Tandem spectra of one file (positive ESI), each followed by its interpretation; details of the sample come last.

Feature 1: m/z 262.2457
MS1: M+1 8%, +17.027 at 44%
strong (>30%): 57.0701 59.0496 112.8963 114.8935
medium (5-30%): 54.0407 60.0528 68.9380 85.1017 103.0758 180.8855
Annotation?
Composition C15H33O3+; not identified further. The selected precursor is its M+1 isotope peak. RT = 19.2 min Collision energy 35.

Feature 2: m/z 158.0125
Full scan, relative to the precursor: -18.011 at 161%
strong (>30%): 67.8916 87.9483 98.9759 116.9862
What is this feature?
Reads as inorganic or metal-containing ion. RT = 19.2 min Collision energy 35.

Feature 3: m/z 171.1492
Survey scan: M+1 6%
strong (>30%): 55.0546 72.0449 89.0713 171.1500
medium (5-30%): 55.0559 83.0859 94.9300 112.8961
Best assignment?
Peaks explained: 89.0713 C3H9N2O+, 83.0859 C6H11+, 72.0449 C3H6NO+, 55.0546 C4H7+. Tentatively 3-Cyclohexyl-1,1-dimethylurea, CN(C)C(=O)NC1CCCCC1 (C9H18N2O, [M+H]+). RT = 19.2 min Collision energy 35.
Structure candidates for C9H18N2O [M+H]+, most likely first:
- 60% 3-Cyclohexyl-1,1-dimethylurea, CN(C)C(=O)NC1CCCCC1
- 5% N,N,4,4,6-pentamethyl-5,6-dihydro-1,3-oxazin-2-amine, CC1CC(C)(C)N=C(N(C)C)O1
- 35% something else

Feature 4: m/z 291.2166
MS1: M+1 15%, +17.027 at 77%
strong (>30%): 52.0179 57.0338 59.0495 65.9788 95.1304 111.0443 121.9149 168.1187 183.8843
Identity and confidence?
Ion formula probably C15H31O5+. Much of the strong signal is not assigned to this ion. RT = 19.2 min Collision energy 35.

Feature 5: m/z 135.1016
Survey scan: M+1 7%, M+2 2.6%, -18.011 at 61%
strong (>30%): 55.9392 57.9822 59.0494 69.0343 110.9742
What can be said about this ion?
C6H15O3+; most likely C6H14O3 as [M+H]+. No structure assigned. RT = 19.2 min Collision energy 35.
Structure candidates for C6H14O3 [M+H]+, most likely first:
- 35% 1,2,6-Hexanetriol, OCCCCC(O)CO
- 19% Diglyme, COCCOCCOC
- 5% 2-(1-methoxyethoxy)propan-1-ol, COC(C)OC(C)CO
- 41% something else

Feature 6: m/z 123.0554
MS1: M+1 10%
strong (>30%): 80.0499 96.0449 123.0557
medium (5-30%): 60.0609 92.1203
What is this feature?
Tentatively Isonicotinamide, NC(=O)c1ccncc1 or a related isomer (C6H6N2O, [M+H]+). RT = 19.2 min Collision energy 35.
Structure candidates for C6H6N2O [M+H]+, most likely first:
- 30% Nicotinamide, NC(=O)c1cccnc1
- 30% Isonicotinamide, NC(=O)c1ccncc1
- 40% something else

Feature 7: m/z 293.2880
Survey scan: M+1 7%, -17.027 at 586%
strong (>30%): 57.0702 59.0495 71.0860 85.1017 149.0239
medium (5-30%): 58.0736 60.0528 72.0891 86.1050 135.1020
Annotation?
C16H38NO3+; most likely C16H34O3 as [M+NH4]+. No structure assigned. The selected precursor is its M+1 isotope peak. RT = 19.2 min Collision energy 35.

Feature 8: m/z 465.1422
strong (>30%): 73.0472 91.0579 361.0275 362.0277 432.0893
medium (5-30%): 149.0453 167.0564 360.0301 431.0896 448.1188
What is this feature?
Reads as metal adduct ion. RT = 19.2 min Collision energy 35.

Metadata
Sample origin: Vibrio cholerae
MS platform: Thermo Fusion Orbitrap
Study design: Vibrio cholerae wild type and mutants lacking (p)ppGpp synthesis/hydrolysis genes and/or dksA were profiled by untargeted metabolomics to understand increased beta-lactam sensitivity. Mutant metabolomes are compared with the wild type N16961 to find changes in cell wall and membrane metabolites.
This injection: strain: N16961 background; method: hilic pos; material: bacterial cells; sample source: Bacterial origin; factor: mutanat
Project: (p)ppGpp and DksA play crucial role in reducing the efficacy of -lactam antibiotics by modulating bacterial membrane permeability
